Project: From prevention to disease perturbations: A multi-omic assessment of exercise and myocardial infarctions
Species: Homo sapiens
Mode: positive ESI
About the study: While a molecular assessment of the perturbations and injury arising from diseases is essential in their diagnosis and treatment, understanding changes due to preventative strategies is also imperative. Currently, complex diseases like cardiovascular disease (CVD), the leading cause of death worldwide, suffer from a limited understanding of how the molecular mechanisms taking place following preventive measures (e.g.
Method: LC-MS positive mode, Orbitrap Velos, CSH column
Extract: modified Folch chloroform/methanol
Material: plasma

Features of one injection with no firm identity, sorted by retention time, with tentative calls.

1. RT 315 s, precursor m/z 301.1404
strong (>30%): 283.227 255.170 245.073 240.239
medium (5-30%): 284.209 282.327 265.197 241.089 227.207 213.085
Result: Ion formula probably C16H22NaO4+. This ion alone may not settle the call.

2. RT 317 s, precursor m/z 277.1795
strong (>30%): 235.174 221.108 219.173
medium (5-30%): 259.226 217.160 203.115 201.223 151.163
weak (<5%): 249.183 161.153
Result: The ion is C17H25O3+. A better scan would help confirm this. Much of the strong signal is not assigned to this ion.

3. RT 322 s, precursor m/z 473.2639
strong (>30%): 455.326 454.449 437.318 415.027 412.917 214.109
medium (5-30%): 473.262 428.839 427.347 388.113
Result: Ion formula probably C26H37N2O6+. A better scan would help confirm this. Much of the strong signal is not assigned to this ion.

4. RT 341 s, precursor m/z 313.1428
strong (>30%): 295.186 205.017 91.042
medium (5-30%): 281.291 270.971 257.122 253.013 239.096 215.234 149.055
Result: Ion formula probably C19H21O4+. A better scan would help confirm this. Much of the strong signal is not assigned to this ion.

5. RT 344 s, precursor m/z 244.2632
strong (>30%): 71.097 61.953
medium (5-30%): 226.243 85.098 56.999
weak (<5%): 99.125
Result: Ion formula probably C15H34NO+. Much of the strong signal is not assigned to this ion.

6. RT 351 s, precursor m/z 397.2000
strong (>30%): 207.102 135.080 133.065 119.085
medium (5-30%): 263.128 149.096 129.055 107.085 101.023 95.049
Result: Ion formula probably C24H29O5+. Estimated probability 0.58.
Ranked candidates for C24H30O6 [M+H-H2O]+: Dimethyldibenzylidene sorbitol, Cc1ccc(C2OC3COC(c4ccc(C)c(C)c4)OC3C(C(O)CO)O2)cc1C 10% | Cc1cc(C)cc(C2OC3COC(c4cc(C)cc(C)c4)OC3C(C(O)CO)O2)c1 3% | none of these 87%
Peaks: 95.049 C6H7O+ | 101.023 C4H5O3+ | 107.085 C8H11+ | 119.085 C9H11+ | 129.055 C6H9O3+ | 133.065 C9H9O+ | 135.080 C9H11O+ | 149.096 C10H13O+ | 207.102 C12H15O3+ loss of C12H14O2 | 263.128 C15H19O4+ loss of C9H10O

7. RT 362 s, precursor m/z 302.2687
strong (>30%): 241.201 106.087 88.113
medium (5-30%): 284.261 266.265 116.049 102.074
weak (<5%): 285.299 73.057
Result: The ion is C17H36NO3+. A better scan would help confirm this.

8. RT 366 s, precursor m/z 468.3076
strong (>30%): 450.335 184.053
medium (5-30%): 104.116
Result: The ion is C22H47NO7P+. A better scan would help confirm this. Much of the strong signal is not assigned to this ion.

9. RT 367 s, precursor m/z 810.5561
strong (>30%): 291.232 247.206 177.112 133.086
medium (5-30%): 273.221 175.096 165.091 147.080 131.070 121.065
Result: [M+NH4]+ of C41H76O14; a weak lead is CCCCCCCCCc1ccc(OCCOCCOCCOCCOCCOCCOCCOCCOCCOCCOCCOCCOCCO)cc1 or something close to it. Class: Phenol ethers. Estimated probability 0.53.
Ranked candidates for C41H76O14 [M+NH4]+: CCCCCCCCCc1ccc(OCCOCCOCCOCCOCCOCCOCCOCCOCCOCCOCCOCCOCCO)cc1 38% | CCC(C)CCC(CC)c1ccc(OCCOCCOCCOCCOCCOCCOCCOCCOCCOCCOCCOCCOCCO)cc1 6% | CCCCCCC(C)(C)c1ccc(OCCOCCOCCOCCOCCOCCOCCOCCOCCOCCOCCOCCOCCO)cc1 5% | CCCCCC(C)(CC)c1ccc(OCCOCCOCCOCCOCCOCCOCCOCCOCCOCCOCCOCCOCCO)cc1 4% | none of these 47%
Peaks: 121.065 C8H9O+ | 131.070 C6H11O3+ | 133.086 C6H13O3+ | 147.080 C10H11O+ | 165.091 C10H13O2+ | 175.096 C8H15O4+ | 177.112 C8H17O4+ | 247.206 C17H27O+ | 273.221 C19H29O+ | 291.232 C19H31O2+

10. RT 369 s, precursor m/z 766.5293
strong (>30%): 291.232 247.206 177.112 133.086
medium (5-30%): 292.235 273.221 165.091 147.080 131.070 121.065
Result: [M+NH4]+ of C39H72O13; a weak lead is CCCCCCCCCc1ccc(OCCOCCOCCOCCOCCOCCOCCOCCOCCOCCOCCOCCO)cc1 or something close to it. Class: Phenol ethers. Estimated probability 0.53.
Ranked candidates for C39H72O13 [M+NH4]+: CCCCCCCCCc1ccc(OCCOCCOCCOCCOCCOCCOCCOCCOCCOCCOCCOCCO)cc1 36% | CCC(C)CCC(CC)c1ccc(OCCOCCOCCOCCOCCOCCOCCOCCOCCOCCOCCOCCO)cc1 4% | CCCCCCC(C)(C)c1ccc(OCCOCCOCCOCCOCCOCCOCCOCCOCCOCCOCCOCCO)cc1 3% | none of these 57%
Peaks: 121.065 C8H9O+ | 131.070 C6H11O3+ | 133.086 C6H13O3+ | 147.080 C10H11O+ | 165.091 C10H13O2+ | 177.112 C8H17O4+ | 247.206 C17H27O+ | 273.221 C19H29O+ | 291.232 C19H31O2+

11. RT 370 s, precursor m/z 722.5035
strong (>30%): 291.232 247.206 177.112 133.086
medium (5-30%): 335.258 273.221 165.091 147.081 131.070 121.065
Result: [M+NH4]+ of C37H68O12; a weak lead is CCCCCCCCCc1ccc(OCCOCCOCCOCCOCCOCCOCCOCCOCCOCCOCCO)cc1 or something close to it. Estimated probability 0.53.
Ranked candidates for C37H68O12 [M+NH4]+: CCCCCCCCCc1ccc(OCCOCCOCCOCCOCCOCCOCCOCCOCCOCCOCCO)cc1 39% | CCCCCCC(C)(C)c1ccc(OCCOCCOCCOCCOCCOCCOCCOCCOCCOCCOCCO)cc1 5% | CCC(C)CCC(CC)c1ccc(OCCOCCOCCOCCOCCOCCOCCOCCOCCOCCOCCO)cc1 5% | CCCCCC(C)(CC)c1ccc(OCCOCCOCCOCCOCCOCCOCCOCCOCCOCCOCCO)cc1 4% | none of these 47%
Peaks: 121.065 C8H9O+ | 131.070 C6H11O3+ | 133.086 C6H13O3+ | 147.081 C10H11O+ | 165.091 C10H13O2+ | 177.112 C8H17O4+ | 247.206 C17H27O+ | 273.221 C19H29O+ | 291.232 C19H31O2+ | 335.258 C21H35O3+

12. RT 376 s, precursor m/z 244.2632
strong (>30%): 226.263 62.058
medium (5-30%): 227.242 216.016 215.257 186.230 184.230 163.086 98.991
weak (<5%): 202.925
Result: Ion formula probably C15H34NO+. A better scan would help confirm this. Much of the strong signal is not assigned to this ion.

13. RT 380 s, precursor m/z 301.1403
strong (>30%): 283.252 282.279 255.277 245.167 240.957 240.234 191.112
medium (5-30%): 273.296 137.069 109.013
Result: Ion formula probably C16H22NaO4+.

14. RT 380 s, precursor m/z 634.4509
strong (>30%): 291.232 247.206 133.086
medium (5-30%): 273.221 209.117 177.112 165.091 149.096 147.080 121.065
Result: Tentatively Nonoxynol-9, CCCCCCCCCc1ccc(OCCOCCOCCOCCOCCOCCOCCOCCOCCO)cc1 (C33H60O10, [M+NH4]+). Class: Phenol ethers. Estimated probability 0.53.
Ranked candidates for C33H60O10 [M+NH4]+: Nonoxynol-9, CCCCCCCCCc1ccc(OCCOCCOCCOCCOCCOCCOCCOCCOCCO)cc1 53% | CCC(C)CCC(CC)c1ccc(OCCOCCOCCOCCOCCOCCOCCOCCOCCO)cc1 7% | CCC(C)CC(C)(CC)c1ccc(OCCOCCOCCOCCOCCOCCOCCOCCOCCO)cc1 6% | CCCCCCC(C)(C)c1ccc(OCCOCCOCCOCCOCCOCCOCCOCCOCCO)cc1 5% | none of these 29%
Peaks: 121.065 C8H9O+ | 133.086 C6H13O3+ | 147.080 C10H11O+ | 149.096 C10H13O+ | 165.091 C10H13O2+ | 177.112 C8H17O4+ | 209.117 C12H17O3+ | 247.206 C17H27O+ | 273.221 C19H29O+ | 291.232 C19H31O2+

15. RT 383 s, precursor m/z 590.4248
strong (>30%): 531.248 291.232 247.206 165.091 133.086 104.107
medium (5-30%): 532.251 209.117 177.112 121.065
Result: The ion is C31H60NO9+. Class: Phenol ethers. Estimated probability 0.98.
Peaks: 121.065 C8H9O+ | 165.091 C10H13O2+ | 209.117 C12H17O3+ | 247.206 C17H27O+ | 291.232 C19H31O2+

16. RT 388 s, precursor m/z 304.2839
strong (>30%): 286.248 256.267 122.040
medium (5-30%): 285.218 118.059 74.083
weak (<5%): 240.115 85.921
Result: Ion formula probably C17H38NO3+. A better scan would help confirm this. Much of the strong signal is not assigned to this ion.

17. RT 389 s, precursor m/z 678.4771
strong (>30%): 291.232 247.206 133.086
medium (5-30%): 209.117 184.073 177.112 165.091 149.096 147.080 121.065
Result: [M+NH4]+ of C35H64O11; a weak lead is CCCCCCCCCc1ccc(OCCOCCOCCOCCOCCOCCOCCOCCOCCOCCO)cc1 or something close to it. Estimated probability 0.53.
Ranked candidates for C35H64O11 [M+NH4]+: CCCCCCCCCc1ccc(OCCOCCOCCOCCOCCOCCOCCOCCOCCOCCO)cc1 34% | CC(C)CC(C)CC(C)c1ccc(OCCOCCOCCOCCOCCOCCOCCOCCOCCOCCO)cc1 6% | CCC(C)CCC(CC)c1ccc(OCCOCCOCCOCCOCCOCCOCCOCCOCCOCCO)cc1 6% | CCCCCCC(C)(C)c1ccc(OCCOCCOCCOCCOCCOCCOCCOCCOCCOCCO)cc1 4% | CC(C)CCCCCCc1ccc(OCCOCCOCCOCCOCCOCCOCCOCCOCCOCCO)cc1 3% | none of these 47%
Peaks: 121.065 C8H9O+ | 133.086 C6H13O3+ | 147.080 C10H11O+ | 149.096 C10H13O+ | 165.091 C10H13O2+ | 177.112 C8H17O4+ | 209.117 C12H17O3+ | 247.206 C17H27O+ | 291.232 C19H31O2+

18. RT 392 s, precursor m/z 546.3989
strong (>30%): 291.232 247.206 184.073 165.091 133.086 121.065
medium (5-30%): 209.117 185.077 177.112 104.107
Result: Small ions: 133.086 C6H13O3+, 121.065 C8H9O+, 104.107 C5H14NO+. Commonly read as 133.086 (polyethylene glycol unit), 104.107 (choline), though other structures fit.

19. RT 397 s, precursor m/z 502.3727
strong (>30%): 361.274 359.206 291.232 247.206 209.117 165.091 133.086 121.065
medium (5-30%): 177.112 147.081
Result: [M+NH4]+ of C27H48O7; a weak lead is CCCCCCCCCc1ccc(OCCOCCOCCOCCOCCOCCO)cc1 or something close to it. Estimated probability 0.51.
Ranked candidates for C27H48O7 [M+NH4]+: CCCCCCCCCc1ccc(OCCOCCOCCOCCOCCOCCO)cc1 37% | CCCCCCC(C)(C)c1ccc(OCCOCCOCCOCCOCCOCCO)cc1 29% | CCC(C)CCC(CC)c1ccc(OCCOCCOCCOCCOCCOCCO)cc1 4% | none of these 30%
Peaks: 121.065 C8H9O+ | 147.081 C10H11O+ | 165.091 C10H13O2+ | 209.117 C12H17O3+ | 247.206 C17H27O+ | 359.206 C18H31O7+ loss of C9H21N

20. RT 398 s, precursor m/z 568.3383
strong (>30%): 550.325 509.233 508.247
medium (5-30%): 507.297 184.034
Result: The ion is C30H51NO7P+. A better scan would help confirm this. Much of the strong signal is not assigned to this ion.

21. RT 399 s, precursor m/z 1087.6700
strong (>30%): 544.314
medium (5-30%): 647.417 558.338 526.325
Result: The ion is C56H101N2O14P2+. A better scan would help confirm this. Much of the strong signal is not assigned to this ion.

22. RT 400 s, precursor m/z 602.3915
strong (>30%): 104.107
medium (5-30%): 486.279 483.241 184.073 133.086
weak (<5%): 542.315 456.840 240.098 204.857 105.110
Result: Small ions: 133.086 C6H13O3+, 104.107 C5H14NO+. Commonly read as 104.107 (choline), though other structures fit.

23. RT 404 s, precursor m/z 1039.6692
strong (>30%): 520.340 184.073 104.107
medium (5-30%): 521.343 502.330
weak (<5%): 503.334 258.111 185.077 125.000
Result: Ion formula probably C52H101N2O14P2+. Class: Glycerophospholipids. Estimated probability 0.84.
Peaks: 104.107 C5H14NO+ | 184.073 C5H15NO4P+

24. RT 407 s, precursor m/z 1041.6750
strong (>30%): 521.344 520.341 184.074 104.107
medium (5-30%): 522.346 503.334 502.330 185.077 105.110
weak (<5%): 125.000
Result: Ion formula probably C52H101N2O14P2+. What was isolated is the M+2 isotope of that ion. Estimated probability 0.80.

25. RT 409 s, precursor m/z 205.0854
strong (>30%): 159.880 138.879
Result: Ion formula probably C12H13O3+. A better scan would help confirm this.

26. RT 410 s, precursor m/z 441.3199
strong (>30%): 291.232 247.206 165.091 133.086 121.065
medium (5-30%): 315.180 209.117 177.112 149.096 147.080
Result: [M+H]+ of C25H44O6; a weak lead is CCCCCCCCCc1ccc(OCCOCCOCCOCCOCCO)cc1 or something close to it. Class: Phenol ethers. Estimated probability 0.52.
Ranked candidates for C25H44O6 [M+H]+: CCCCCCCCCc1ccc(OCCOCCOCCOCCOCCO)cc1 21% | CCCCCCC(C)(C)c1ccc(OCCOCCOCCOCCOCCO)cc1 9% | CCC(C)CCC(CC)c1ccc(OCCOCCOCCOCCOCCO)cc1 4% | none of these 66%
Peaks: 121.065 C8H9O+ | 147.080 C10H11O+ | 149.096 C10H13O+ | 165.091 C10H13O2+ | 209.117 C12H17O3+ | 247.206 C17H27O+ loss of C8H18O5 | 291.232 C19H31O2+ loss of C6H14O4 | 315.180 C16H27O6+ loss of C9H18

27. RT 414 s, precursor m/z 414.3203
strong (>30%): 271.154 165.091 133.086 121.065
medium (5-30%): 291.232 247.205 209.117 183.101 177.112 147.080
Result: C23H44NO5+; most likely C23H40O5 as [M+NH4]+. No structure assigned. Estimated probability 0.97.
Ranked candidates for C23H40O5 [M+NH4]+: CCCCCCC(C)(C)c1ccc(OCCOCCOCCOCCO)cc1 30% | none of these 70%
Peaks: 121.065 C8H9O+ | 147.080 C10H11O+ | 165.091 C10H13O2+ | 183.101 C10H15O3+ | 209.117 C12H17O3+ | 271.154 C14H23O5+ loss of C9H21N

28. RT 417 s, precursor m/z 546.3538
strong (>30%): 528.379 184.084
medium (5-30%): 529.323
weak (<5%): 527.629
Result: Ion formula probably C28H53NO7P+. A better scan would help confirm this. Much of the strong signal is not assigned to this ion.

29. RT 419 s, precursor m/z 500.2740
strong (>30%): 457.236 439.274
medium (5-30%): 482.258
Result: The ion is C23H44NNaO7P+. A better scan would help confirm this.

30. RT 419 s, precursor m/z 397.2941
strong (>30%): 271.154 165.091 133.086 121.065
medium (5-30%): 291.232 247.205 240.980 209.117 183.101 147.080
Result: [M+H]+ of C23H40O5; a weak lead is nonoxynol 4, CCCCCCCCCc1ccc(OCCOCCOCCOCCO)cc1 or something close to it. Estimated probability 0.50.
Ranked candidates for C23H40O5 [M+H]+: nonoxynol 4, CCCCCCCCCc1ccc(OCCOCCOCCOCCO)cc1 8% | CCCCCCC(C)(C)c1ccc(OCCOCCOCCOCCO)cc1 6% | none of these 86%
Peaks: 121.065 C8H9O+ | 147.080 C10H11O+ | 165.091 C10H13O2+ | 183.101 C10H15O3+ | 209.117 C12H17O3+ loss of C11H24O2 | 247.205 C17H27O+ loss of C6H14O4 | 271.154 C14H23O5+ loss of C9H18 | 291.232 C19H31O2+ loss of C4H10O3
